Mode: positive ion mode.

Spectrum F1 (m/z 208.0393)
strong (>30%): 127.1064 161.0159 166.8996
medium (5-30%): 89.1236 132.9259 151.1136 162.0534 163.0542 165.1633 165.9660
Reads as inorganic or metal-containing ion. A better scan would help confirm this. Elutes at 11.8 min.

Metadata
Species: Thalassiosira pseudonana
Mass spectrometer: Thermo Scientific LTQ FT Ultra
Study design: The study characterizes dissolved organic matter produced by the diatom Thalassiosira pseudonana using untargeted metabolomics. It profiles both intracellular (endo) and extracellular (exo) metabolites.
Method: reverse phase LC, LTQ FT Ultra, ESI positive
Extract: 90:10 water:acetonitrile
Study: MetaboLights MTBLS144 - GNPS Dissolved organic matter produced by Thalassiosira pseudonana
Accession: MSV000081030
